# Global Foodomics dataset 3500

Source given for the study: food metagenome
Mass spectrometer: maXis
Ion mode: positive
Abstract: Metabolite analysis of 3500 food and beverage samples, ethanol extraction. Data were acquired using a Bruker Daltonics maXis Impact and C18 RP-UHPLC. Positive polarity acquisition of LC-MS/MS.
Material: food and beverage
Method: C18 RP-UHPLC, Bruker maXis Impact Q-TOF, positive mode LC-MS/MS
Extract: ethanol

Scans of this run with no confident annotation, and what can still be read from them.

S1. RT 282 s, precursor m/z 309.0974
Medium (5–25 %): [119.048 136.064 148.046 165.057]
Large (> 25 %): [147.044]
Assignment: [M+H-H2O]+ of C15H18O8; a weak lead is O=C(C=Cc1ccc(O)cc1)OC1C(O)OC(CO)C(O)C1O or something close to it. Class: Cinnamic acids and derivatives.
Fragment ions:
119.048: C8H7O+
147.044: C9H7O2+

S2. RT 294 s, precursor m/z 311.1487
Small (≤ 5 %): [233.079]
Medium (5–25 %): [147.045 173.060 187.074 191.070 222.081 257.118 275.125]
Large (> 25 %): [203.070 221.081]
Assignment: Tentative formulas, best first: C16H23O6+ (34% of fragment height). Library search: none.

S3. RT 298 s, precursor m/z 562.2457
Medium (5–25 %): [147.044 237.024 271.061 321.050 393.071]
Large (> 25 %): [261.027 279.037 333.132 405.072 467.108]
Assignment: No confident formula. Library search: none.

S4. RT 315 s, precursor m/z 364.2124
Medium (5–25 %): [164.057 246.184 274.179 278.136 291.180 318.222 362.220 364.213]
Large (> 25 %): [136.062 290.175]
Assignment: Best ion formula, uncertain: C20H30NO5+.

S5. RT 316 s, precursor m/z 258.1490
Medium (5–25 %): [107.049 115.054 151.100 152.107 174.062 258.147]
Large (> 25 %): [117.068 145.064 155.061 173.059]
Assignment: Tentatively Coumaperine, O=C(C=CC=Cc1ccc(O)cc1)N1CCCCC1 (C16H19NO2, [M+H]+).
Structure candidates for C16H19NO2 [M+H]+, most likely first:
Coumaperine, O=C(C=CC=Cc1ccc(O)cc1)N1CCCCC1 0.51
5-(3-hydroxyphenyl)-1-piperidin-1-ylpenta-2,4-dien-1-one, O=C(C=CC=Cc1cccc(O)c1)N1CCCCC1 0.05
none of these 0.44
Fragment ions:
107.049: C7H7O+
115.054: C9H7+
145.064: C10H9O+
152.107: C9H14NO+
173.059: C11H9O2+ (C5H11N lost)
258.147: C16H20NO2+ (precursor)

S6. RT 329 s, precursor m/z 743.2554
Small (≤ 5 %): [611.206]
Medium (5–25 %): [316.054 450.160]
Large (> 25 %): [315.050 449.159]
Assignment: Tentative formulas, best first: C38H39N4O12+ (100% of fragment height). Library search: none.

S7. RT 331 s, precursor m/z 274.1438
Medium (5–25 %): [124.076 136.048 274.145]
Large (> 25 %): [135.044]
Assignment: Likely Piperamide-C5:1, O=C(C=CCCc1ccc2c(c1)OCO2)N1CCCC1 (C16H19NO3, [M+H]+).
Structure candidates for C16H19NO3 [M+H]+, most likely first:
Piperamide-C5:1, O=C(C=CCCc1ccc2c(c1)OCO2)N1CCCC1 0.71
none of these 0.29
Fragment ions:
124.076: C7H10NO+ from *C=CC(=O)N1CCCC1
135.044: C8H7O2+ methylenedioxybenzyl or methoxybenzoyl
274.145: C16H20NO3+ (precursor)

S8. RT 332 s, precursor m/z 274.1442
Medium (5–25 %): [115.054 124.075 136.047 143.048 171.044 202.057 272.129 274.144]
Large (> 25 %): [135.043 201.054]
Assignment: Tentatively Piperlonguminine, CC(C)CNC(=O)C=CC=Cc1ccc2c(c1)OCO2 (C16H19NO3, [M+H]+).
Structure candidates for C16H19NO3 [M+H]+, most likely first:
Piperlonguminine, CC(C)CNC(=O)C=CC=Cc1ccc2c(c1)OCO2 0.51
5-(1,3-benzodioxol-5-yl)-N-butan-2-ylpenta-2,4-dienamide, CCC(C)NC(=O)C=CC=Cc1ccc2c(c1)OCO2 0.04
none of these 0.45
Fragment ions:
115.054: C9H7+
124.075: C7H10NO+
135.043: C8H7O2+
143.048: C10H7O+
171.044: C11H7O2+
201.054: C12H9O3+ (C4H11N lost)
274.144: C16H20NO3+ (precursor)

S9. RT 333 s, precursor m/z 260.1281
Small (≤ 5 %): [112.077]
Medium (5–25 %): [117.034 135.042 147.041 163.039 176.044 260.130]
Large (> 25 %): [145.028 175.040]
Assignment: Ion formula C15H18NO3+; adduct and structure open. A better scan would help confirm this.

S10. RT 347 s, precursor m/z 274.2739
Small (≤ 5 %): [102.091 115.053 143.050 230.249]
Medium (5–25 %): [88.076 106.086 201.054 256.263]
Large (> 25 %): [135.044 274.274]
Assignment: Ion formula C16H36NO2+; adduct and structure open.
Structure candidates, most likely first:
Palmitic acid, CCCCCCCCCCCCCCCC(=O)O as [M+NH4]+ 0.30
Lauryldiethanolamine, CCCCCCCCCCCCN(CCO)CCO as [M+H]+ 0.07
none of these 0.63
Fragment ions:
88.076: C4H10NO+
102.091: C5H12NO+
106.086: C4H12NO2+
256.263: C16H34NO+ (H2O lost)
274.274: C16H36NO2+ (precursor)

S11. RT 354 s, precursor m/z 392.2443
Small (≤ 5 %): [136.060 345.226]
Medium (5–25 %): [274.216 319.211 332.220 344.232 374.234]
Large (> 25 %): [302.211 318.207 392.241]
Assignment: Ion C22H34NO5+, likely [M+H]+ of C22H33NO5; structure open.

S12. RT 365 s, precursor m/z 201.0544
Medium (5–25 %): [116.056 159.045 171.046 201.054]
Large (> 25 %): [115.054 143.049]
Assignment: Best ion formula, uncertain: C12H9O3+. May be an in-source fragment.
Fragment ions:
115.054: C9H7+ (C3H2O3 lost)
143.049: C10H7O+ (C2H2O2 lost)
201.054: C12H9O3+ (precursor)

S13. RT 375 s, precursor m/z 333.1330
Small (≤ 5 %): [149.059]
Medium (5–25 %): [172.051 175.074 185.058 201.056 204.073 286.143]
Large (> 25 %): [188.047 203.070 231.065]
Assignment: Best ion formula, uncertain: C18H21O6+. This ion alone may not settle the call.
Fragment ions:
149.059: C9H9O2+
188.047: C11H8O3+•
203.070: C12H11O3+
231.065: C13H11O4+

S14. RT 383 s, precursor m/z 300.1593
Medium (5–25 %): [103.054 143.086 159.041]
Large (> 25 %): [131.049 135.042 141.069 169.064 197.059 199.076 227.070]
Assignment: Best ion formula, uncertain: C18H22NO3+. This spectrum alone may not be enough to confirm it.
Fragment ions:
103.054: C8H7+
131.049: C9H7O+
141.069: C11H9+
143.086: C11H11+
169.064: C12H9O+
197.059: C13H9O2+
227.070: C14H11O3+ (C4H11N lost)

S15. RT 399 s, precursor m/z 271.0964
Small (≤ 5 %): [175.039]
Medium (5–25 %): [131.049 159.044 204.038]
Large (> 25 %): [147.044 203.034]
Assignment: Tentatively Imperatorin, CC(C)=CCOc1c2occc2cc2ccc(=O)oc12 (C16H14O4, [M+H]+).
Structure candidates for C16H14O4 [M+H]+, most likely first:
Imperatorin, CC(C)=CCOc1c2occc2cc2ccc(=O)oc12 0.61
isoimperatorin, CC(C)=CCOc1c2ccoc2cc2oc(=O)ccc12 0.09
9-(2-methylbut-3-en-2-yloxy)furo[3,2-g]chromen-7-one, C=CC(C)(C)Oc1c2occc2cc2ccc(=O)oc12 0.09
none of these 0.21
Fragment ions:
131.049: C9H7O+
147.044: C9H7O2+
159.044: C10H7O2+
175.039: C10H7O3+ (C6H8O lost)
203.034: C11H7O4+ (C5H8 lost)

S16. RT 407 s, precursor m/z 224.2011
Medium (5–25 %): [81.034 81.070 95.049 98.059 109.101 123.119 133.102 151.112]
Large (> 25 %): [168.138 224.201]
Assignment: Likely the lipid FA 10:2 amide of isobutylamine (C14H25NO, [M+H]+).
Fragment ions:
81.034: C5H5O+
81.070: C6H9+
95.049: C6H7O+
98.059: C5H8NO+
109.101: C8H13+
151.112: C10H15O+ (C4H11N lost)
168.138: C10H18NO+ (C4H8 lost)
224.201: C14H26NO+ (precursor)

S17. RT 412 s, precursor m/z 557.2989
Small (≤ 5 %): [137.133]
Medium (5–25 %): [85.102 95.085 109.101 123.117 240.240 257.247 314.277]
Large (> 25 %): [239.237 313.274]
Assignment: A weak lead: SQMG 16:0, C25H48O11S, [M+H]+.
Fragment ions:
85.102: C6H13+
95.085: C7H11+
109.101: C8H13+
123.117: C9H15+
137.133: C10H17+
239.237: C16H31O+
257.247: C16H33O2+
313.274: C19H37O3+

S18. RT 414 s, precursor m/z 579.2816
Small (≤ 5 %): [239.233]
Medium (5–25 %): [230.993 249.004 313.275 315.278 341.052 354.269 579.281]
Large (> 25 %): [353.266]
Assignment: Likely the lipid SQMG 16:0 (C25H48O11S, [M+Na]+).
Fragment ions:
230.993: C6H8NaO6S+
249.004: C6H10NaO7S+
341.052: C11H17O10S+
353.266: C19H38NaO4+
579.281: C25H48NaO11S+ (precursor)

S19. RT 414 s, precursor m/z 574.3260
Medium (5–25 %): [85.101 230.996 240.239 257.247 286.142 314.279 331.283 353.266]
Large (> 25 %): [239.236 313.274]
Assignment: A weak lead: SQMG 16:0, C25H48O11S, [M+NH4]+.
Fragment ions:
85.101: C6H13+
230.996: C8H7O6S+
239.236: C16H31O+
257.247: C16H33O2+
313.274: C19H37O3+
331.283: C19H39O4+

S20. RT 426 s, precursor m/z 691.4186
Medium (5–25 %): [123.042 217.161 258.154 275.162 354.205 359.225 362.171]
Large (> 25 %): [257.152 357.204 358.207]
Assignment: Best ion formula, uncertain: C40H60NaO8+.
Fragment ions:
123.042: C5H8NaO2+
257.152: C15H22NaO2+
357.204: C20H30NaO4+

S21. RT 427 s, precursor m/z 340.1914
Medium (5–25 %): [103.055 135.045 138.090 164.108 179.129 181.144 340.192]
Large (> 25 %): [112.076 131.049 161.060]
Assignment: Best ion formula, uncertain: C21H26NO3+. A better scan would help confirm this.
Fragment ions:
112.076: C6H10NO+
131.049: C9H7O+
138.090: C8H12NO+
161.060: C10H9O2+
340.192: C21H26NO3+ (precursor)

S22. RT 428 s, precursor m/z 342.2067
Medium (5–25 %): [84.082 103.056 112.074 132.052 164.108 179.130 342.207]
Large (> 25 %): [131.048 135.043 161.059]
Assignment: Ion formula C21H28NO3+; adduct and structure open. A better scan would help confirm this.
Fragment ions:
131.048: C9H7O+
135.043: C8H7O2+
161.059: C10H9O2+
179.130: C11H17NO+•
342.207: C21H28NO3+ (precursor)

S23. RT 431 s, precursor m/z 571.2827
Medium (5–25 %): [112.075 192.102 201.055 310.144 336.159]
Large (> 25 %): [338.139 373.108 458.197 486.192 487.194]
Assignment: [M+H]+ of C34H38N2O6; a weak lead is O=C(C1C=CC(c2ccc3c(c2)OCO3)C(C=Cc2ccc3c(c2)OCO3)C1C(=O)N1CCCCC1)N1CCCCC1 or something close to it. Class: Benzodioxoles.
Structure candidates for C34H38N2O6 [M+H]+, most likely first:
O=C(C1C=CC(c2ccc3c(c2)OCO3)C(C=Cc2ccc3c(c2)OCO3)C1C(=O)N1CCCCC1)N1CCCCC1 0.29
O=C(C1C=CC(c2ccc3c(c2)OCO3)C(C(=O)N2CCCCC2)C1C=Cc1ccc2c(c1)OCO2)N1CCCCC1 0.13
Pipercyclobutanamide A(rel), O=C(C=CC1C(C=Cc2ccc3c(c2)OCO3)C(C(=O)N2CCCCC2)C1c1ccc2c(c1)OCO2)N1CCCCC1 0.05
O=C(C=CC1C(c2ccc3c(c2)OCO3)C=CC(C(=O)N2CCCCC2)C1c1ccc2c(c1)OCO2)N1CCCCC1 0.05
O=C(C1C(C=Cc2ccc3c(c2)OCO3)C(C=Cc2ccc3c(c2)OCO3)C1C(=O)N1CCCCC1)N1CCCCC1 0.03
none of these 0.45
Fragment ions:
112.075: C6H10NO+
192.102: C11H14NO2+
201.055: C12H9O3+
310.144: C19H20NO3+
336.159: C21H22NO3+
338.139: C20H20NO4+
458.197: C28H28NO5+
486.192: C29H28NO6+ (C5H11N lost)

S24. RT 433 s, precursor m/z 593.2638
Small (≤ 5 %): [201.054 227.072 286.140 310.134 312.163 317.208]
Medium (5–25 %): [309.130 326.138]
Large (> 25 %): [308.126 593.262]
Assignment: Best ion formula, uncertain: C34H38N2NaO6+.
Fragment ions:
201.054: C12H9O3+
286.140: C15H21NNaO3+
308.126: C17H19NNaO3+
317.208: C18H30NaO3+
326.138: C19H20NO4+
593.262: C34H38N2NaO6+ (precursor)

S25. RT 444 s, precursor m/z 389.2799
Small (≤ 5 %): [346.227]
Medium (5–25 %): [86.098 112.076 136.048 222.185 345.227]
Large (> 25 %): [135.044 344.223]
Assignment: Ion C23H37N2O3+, likely [M+NH4]+ of C23H33NO3; structure open.

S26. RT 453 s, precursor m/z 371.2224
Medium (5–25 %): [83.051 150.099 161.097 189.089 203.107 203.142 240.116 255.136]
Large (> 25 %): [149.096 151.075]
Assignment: Best ion formula, uncertain: C23H31O4+.
Fragment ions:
149.096: C10H13O+
151.075: C9H11O2+
203.107: C13H15O2+
203.142: C14H19O+

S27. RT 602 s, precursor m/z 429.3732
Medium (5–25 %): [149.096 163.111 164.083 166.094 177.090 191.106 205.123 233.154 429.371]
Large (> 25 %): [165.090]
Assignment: Ion C29H49O2+, likely [M+H]+ of C29H48O2; structure open. Class: Prenol lipids.
Structure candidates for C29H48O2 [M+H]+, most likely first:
C=C(C)CCCC(C)CCCC(C)CCCC1(C)CCc2c(C)c(O)c(C)c(C)c2O1 0.30
C=C(C)C(CCC(C)CCCC(C)C)CCC1(C)CCc2c(C)c(O)c(C)c(C)c2O1 0.03
none of these 0.67
Fragment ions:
149.096: C10H13O+
163.111: C11H15O+
164.083: C10H12O2+•
165.090: C10H13O2+
177.090: C11H13O2+
191.106: C12H15O2+
205.123: C13H17O2+
233.154: C15H21O2+
429.371: C29H49O2+ (precursor)

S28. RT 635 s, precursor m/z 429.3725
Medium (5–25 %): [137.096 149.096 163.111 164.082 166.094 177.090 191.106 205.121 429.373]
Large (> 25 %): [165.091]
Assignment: Ion C29H49O2+, likely [M+H]+ of C29H48O2; structure open. Class: Prenol lipids.
Structure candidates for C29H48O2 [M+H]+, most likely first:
C=C(C)CCCC(C)CCCC(C)CCCC1(C)CCc2c(C)c(O)c(C)c(C)c2O1 0.30
C=C(C)C(CCC(C)CCCC(C)C)CCC1(C)CCc2c(C)c(O)c(C)c(C)c2O1 0.03
none of these 0.67
Fragment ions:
137.096: C9H13O+
149.096: C10H13O+
163.111: C11H15O+
165.091: C10H13O2+
177.090: C11H13O2+
191.106: C12H15O2+
429.373: C29H49O2+ (precursor)

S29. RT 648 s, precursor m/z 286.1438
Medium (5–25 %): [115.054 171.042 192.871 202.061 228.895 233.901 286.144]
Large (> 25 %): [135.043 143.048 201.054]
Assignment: Ion formula C17H20NO3+; adduct and structure open. Class: Benzodioxoles. A better scan would help confirm this.
Fragment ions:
115.054: C9H7+
135.043: C8H7O2+
201.054: C12H9O3+ (C5H11N lost)
286.144: C17H20NO3+ (precursor)

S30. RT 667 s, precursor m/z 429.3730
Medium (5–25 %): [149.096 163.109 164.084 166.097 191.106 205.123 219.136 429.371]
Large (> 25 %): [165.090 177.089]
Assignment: Ion formula C29H49O2+; adduct and structure open. A better scan would help confirm this.
Structure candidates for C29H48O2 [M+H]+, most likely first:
C=C(C)CCCC(C)CCCC(C)CCCC1(C)CCc2c(C)c(O)c(C)c(C)c2O1 0.30
C=C(C)C(CCC(C)CCCC(C)C)CCC1(C)CCc2c(C)c(O)c(C)c(C)c2O1 0.03
none of these 0.67
Fragment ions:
149.096: C10H13O+
165.090: C10H13O2+
191.106: C12H15O2+
205.123: C13H17O2+
429.371: C29H49O2+ (precursor)

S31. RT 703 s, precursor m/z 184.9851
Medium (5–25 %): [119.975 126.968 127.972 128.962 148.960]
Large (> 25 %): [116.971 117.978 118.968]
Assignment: Likely inorganic or metal-containing ion.

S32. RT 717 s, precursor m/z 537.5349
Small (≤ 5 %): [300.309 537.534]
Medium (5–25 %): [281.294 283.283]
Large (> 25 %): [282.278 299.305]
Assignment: [M+H]+ of C34H68N2O2; a weak lead is N-[2-(hexadecanoylamino)ethyl]hexadecanamide, CCCCCCCCCCCCCCCC(=O)NCCNC(=O)CCCCCCCCCCCCCCC or something close to it.
Structure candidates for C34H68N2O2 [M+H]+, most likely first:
N-[2-(hexadecanoylamino)ethyl]hexadecanamide, CCCCCCCCCCCCCCCC(=O)NCCNC(=O)CCCCCCCCCCCCCCC 0.68
none of these 0.32
Fragment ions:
281.294: C18H37N2+
282.278: C18H36NO+
299.305: C18H39N2O+
537.534: C34H69N2O2+ (precursor)

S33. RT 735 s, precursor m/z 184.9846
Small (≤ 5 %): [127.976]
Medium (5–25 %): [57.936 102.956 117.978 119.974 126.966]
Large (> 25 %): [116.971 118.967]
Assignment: Likely inorganic or metal-containing ion.

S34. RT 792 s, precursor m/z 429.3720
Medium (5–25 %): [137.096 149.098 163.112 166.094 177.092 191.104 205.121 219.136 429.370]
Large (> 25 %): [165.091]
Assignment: Ion formula C29H49O2+; adduct and structure open. Class: Prenol lipids. A better scan would help confirm this.
Structure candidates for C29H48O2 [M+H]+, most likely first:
Cc1c(C)c2c(c(C)c1O)CCC(C)(C=CCC(C)CCCC(C)CCCC(C)C)O2 0.23
none of these 0.77
Fragment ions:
137.096: C9H13O+
163.112: C11H15O+
165.091: C10H13O2+
205.121: C13H17O2+
429.370: C29H49O2+ (precursor)

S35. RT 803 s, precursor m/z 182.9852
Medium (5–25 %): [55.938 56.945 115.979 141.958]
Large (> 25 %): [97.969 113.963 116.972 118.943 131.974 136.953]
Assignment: Likely inorganic or metal-containing ion.
